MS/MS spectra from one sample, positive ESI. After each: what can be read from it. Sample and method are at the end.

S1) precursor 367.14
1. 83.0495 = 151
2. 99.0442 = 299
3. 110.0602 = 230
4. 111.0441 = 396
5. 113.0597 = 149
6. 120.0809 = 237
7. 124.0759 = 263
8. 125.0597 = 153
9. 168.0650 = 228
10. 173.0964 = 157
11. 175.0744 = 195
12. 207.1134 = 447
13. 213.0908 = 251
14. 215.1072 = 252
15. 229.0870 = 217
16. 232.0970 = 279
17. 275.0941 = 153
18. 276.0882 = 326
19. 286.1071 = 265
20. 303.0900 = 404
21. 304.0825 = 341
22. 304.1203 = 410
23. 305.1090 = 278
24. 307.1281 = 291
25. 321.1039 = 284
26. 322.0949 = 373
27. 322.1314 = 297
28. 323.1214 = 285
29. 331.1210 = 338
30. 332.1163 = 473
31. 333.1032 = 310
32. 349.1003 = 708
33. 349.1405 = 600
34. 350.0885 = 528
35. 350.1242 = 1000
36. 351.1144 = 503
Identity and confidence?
Small ions: 120.0809 C8H10N+. Often a marker: 120.0809 (phenylalanine immonium); isomers are possible. It comes off at 2.2 min.

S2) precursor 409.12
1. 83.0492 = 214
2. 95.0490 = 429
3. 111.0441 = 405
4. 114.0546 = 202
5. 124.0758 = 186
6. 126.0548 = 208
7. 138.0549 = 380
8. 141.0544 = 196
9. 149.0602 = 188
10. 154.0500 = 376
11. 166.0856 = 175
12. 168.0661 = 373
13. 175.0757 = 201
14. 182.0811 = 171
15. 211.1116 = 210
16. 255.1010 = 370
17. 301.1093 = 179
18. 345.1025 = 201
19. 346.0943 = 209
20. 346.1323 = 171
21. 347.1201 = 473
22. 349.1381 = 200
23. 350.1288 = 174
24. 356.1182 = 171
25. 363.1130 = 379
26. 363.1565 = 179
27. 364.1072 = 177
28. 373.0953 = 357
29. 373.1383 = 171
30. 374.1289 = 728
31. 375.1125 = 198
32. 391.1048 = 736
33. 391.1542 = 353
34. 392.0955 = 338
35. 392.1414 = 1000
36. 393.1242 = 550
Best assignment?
Small ions: 114.0546 C5H8NO2+. It comes off at 2.3 min.

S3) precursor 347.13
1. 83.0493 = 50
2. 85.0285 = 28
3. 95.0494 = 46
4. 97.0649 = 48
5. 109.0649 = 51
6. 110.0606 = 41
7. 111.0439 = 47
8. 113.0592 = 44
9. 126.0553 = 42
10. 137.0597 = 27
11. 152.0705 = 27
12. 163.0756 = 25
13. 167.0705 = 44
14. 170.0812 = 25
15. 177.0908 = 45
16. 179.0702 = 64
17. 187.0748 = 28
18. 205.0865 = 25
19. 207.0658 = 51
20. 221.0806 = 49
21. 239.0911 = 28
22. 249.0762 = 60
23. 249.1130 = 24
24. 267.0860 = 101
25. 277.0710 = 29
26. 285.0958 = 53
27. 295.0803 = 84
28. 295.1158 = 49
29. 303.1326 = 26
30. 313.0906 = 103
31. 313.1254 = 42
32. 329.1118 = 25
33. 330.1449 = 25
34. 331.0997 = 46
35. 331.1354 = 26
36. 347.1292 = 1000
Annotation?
Small ions: 85.0285 C4H5O2+. It comes off at 2.3 min.

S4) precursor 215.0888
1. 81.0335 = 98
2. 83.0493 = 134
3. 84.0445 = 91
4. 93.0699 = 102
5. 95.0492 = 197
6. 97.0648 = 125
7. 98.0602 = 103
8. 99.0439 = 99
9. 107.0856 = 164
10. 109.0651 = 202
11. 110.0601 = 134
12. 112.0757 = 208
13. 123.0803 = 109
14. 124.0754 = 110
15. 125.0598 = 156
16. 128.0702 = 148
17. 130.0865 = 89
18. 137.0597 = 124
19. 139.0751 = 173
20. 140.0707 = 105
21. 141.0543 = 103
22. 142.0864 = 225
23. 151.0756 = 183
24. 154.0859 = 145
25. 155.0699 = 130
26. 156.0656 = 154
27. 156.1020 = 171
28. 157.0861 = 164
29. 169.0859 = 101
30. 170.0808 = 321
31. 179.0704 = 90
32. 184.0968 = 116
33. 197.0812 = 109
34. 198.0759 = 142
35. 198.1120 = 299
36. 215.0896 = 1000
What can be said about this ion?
Small ions: 84.0445 C4H6NO+. Often a marker: 84.0445 (glutamate or glutamine fragment); isomers are possible. It comes off at 2.4 min.

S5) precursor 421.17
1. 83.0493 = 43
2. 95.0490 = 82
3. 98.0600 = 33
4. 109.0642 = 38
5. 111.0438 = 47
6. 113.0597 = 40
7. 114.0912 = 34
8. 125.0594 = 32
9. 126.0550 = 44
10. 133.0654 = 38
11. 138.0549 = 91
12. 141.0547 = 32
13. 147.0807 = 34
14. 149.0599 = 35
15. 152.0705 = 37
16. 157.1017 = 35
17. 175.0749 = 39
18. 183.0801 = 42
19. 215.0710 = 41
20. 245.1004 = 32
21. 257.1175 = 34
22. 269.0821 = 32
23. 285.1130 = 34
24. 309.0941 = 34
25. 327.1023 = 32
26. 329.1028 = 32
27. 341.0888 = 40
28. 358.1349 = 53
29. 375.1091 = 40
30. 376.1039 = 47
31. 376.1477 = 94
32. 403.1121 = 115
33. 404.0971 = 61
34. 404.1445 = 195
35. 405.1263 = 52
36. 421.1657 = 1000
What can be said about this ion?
Small ions: 157.1017 C12H13+. It comes off at 2.4 min.

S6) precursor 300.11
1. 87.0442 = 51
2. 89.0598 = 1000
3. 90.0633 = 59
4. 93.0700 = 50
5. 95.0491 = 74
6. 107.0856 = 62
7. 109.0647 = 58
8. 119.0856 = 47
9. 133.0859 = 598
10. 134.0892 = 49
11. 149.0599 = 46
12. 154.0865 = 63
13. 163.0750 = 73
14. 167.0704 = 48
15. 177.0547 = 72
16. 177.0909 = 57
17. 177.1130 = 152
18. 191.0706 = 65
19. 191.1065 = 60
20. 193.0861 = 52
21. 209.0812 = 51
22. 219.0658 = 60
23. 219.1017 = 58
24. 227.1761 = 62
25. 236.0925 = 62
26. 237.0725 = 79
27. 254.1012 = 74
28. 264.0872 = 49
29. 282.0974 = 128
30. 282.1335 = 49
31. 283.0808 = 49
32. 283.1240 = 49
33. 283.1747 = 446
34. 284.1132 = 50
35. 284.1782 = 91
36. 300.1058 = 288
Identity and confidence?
Small ions: 107.0856 C8H11+, 93.0700 C7H9+, 89.0598 C4H9O2+, 87.0442 C4H7O2+. Often a marker: 89.0598 (polyethylene glycol unit); isomers are possible. It comes off at 2.5 min.

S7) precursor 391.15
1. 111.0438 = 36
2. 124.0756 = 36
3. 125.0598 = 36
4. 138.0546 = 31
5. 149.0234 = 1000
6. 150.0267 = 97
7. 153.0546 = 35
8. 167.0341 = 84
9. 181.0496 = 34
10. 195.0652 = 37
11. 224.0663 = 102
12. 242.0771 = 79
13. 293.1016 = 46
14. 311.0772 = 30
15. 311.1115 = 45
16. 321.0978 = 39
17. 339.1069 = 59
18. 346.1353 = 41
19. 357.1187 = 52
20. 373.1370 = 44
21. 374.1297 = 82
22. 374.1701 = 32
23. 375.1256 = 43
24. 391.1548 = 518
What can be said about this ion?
Not annotated. It comes off at 2.6 min.

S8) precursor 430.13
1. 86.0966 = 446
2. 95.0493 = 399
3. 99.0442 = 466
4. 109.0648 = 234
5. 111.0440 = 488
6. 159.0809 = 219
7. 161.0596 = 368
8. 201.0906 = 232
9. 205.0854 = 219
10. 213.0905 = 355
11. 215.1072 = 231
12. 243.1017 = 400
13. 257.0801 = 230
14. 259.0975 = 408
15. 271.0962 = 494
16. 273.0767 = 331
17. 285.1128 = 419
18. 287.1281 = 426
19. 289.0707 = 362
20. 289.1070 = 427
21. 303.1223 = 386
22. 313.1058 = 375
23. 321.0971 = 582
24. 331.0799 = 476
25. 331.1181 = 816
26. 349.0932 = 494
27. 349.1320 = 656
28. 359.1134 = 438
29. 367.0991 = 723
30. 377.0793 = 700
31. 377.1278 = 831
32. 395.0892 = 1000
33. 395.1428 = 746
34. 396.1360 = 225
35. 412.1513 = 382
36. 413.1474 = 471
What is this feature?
Small ions: 86.0966 C5H12N+. Often a marker: 86.0966 (leucine or isoleucine immonium); isomers are possible. It comes off at 2.6 min.

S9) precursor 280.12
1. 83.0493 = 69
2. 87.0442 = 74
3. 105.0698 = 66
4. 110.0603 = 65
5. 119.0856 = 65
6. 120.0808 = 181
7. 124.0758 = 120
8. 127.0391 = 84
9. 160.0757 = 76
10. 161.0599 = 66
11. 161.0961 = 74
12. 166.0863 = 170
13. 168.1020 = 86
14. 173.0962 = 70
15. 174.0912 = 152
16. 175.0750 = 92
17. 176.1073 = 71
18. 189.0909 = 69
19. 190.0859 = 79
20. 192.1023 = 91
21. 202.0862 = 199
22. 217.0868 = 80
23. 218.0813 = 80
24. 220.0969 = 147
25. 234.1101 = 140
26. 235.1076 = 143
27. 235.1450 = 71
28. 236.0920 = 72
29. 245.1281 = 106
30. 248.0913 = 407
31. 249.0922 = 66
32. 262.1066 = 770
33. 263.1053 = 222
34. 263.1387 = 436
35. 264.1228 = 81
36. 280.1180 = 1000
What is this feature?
Small ions: 120.0808 C8H10N+, 119.0856 C9H11+, 105.0698 C8H9+, 87.0442 C4H7O2+. Often a marker: 120.0808 (phenylalanine immonium); isomers are possible. It comes off at 2.7 min.

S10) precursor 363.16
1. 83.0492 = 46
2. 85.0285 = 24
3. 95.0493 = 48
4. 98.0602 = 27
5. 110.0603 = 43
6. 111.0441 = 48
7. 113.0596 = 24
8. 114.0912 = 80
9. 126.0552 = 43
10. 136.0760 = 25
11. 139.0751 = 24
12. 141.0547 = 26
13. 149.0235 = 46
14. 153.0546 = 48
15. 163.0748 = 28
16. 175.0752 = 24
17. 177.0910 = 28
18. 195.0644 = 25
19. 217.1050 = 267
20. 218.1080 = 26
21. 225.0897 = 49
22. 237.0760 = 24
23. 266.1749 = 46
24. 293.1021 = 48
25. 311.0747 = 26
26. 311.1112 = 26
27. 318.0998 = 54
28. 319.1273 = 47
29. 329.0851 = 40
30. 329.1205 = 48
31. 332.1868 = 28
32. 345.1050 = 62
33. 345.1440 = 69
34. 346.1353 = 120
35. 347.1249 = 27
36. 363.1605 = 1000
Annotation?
Small ions: 85.0285 C4H5O2+. It comes off at 2.7 min.

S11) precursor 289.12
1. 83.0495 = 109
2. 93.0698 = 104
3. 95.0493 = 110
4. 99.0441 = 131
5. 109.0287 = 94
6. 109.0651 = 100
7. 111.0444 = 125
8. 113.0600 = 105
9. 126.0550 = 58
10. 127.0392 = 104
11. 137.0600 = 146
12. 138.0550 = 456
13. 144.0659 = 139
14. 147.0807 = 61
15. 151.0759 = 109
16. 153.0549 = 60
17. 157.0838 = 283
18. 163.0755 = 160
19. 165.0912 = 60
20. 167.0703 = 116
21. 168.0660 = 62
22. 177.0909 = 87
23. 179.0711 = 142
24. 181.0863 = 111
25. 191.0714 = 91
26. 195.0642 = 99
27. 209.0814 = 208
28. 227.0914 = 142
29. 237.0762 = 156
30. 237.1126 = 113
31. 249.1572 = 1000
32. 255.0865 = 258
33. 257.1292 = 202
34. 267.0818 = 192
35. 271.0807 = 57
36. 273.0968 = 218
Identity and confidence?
Small ions: 144.0659 C6H10NO3+, 93.0698 C7H9+. It comes off at 2.7 min.

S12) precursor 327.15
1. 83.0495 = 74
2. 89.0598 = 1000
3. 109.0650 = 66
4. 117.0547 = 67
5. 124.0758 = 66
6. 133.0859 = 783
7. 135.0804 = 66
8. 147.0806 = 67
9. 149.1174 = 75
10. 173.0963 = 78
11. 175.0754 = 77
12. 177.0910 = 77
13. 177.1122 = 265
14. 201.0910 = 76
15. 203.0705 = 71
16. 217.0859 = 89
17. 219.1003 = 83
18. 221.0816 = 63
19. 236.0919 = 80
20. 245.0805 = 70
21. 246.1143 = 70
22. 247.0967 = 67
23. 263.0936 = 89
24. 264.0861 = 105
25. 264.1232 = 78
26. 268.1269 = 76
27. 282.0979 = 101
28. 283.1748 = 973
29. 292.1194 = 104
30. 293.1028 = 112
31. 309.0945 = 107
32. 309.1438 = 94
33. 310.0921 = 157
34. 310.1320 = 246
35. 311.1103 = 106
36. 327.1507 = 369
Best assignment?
Small ions: 149.1174 C7H17O3+, 117.0547 C5H9O3+, 89.0598 C4H9O2+. Often a marker: 89.0598 (polyethylene glycol unit); isomers are possible. It comes off at 2.9 min.

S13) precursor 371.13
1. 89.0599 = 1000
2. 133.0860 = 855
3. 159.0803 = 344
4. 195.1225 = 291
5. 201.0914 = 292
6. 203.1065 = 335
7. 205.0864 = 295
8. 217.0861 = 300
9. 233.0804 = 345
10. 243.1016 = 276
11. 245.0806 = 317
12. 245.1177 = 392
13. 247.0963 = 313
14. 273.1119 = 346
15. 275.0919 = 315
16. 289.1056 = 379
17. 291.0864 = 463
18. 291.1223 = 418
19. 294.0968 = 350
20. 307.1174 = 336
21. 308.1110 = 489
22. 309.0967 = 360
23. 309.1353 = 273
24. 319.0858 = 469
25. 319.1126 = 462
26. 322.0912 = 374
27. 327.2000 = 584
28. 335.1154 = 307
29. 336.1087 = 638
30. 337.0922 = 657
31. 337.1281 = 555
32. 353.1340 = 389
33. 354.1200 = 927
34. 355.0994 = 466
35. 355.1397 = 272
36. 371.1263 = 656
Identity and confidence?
Small ions: 89.0599 C4H9O2+. Often a marker: 89.0599 (polyethylene glycol unit); isomers are possible. It comes off at 2.9 min.

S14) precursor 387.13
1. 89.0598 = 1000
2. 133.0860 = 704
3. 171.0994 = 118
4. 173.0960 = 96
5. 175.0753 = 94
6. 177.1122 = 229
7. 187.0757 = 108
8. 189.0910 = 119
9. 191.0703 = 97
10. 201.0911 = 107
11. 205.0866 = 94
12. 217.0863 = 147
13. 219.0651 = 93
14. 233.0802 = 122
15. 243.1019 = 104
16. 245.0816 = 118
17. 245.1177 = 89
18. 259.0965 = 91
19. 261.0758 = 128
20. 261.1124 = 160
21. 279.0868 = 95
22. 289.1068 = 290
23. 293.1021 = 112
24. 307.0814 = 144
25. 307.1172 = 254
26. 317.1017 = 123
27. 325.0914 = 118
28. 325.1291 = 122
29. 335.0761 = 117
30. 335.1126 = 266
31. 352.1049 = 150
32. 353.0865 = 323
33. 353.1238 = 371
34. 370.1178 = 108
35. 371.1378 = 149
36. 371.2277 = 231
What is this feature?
Small ions: 89.0598 C4H9O2+. Often a marker: 89.0598 (polyethylene glycol unit); isomers are possible. It comes off at 3.0 min.

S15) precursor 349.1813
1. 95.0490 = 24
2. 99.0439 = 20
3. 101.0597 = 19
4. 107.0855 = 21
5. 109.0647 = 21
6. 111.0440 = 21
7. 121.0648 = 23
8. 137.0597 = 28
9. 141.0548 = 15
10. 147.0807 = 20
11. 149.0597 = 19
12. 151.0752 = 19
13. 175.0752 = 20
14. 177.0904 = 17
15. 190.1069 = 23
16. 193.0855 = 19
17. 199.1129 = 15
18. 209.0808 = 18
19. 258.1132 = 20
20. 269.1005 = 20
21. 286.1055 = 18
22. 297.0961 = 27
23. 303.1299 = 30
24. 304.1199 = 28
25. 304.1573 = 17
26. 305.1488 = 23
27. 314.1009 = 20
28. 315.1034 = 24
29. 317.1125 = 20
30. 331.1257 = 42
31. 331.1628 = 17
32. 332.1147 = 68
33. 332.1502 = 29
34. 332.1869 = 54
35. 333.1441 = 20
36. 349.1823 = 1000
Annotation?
Small ions: 107.0855 C8H11+. It comes off at 3.0 min.

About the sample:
Source given for the study: environmental samples
Mass spectrometer: Q Exactive
Preparation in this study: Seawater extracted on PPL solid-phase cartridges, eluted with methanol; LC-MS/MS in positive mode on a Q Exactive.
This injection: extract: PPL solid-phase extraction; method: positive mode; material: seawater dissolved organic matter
Data set: Marine DOM Hawaii K-Bay Survey
MassIVE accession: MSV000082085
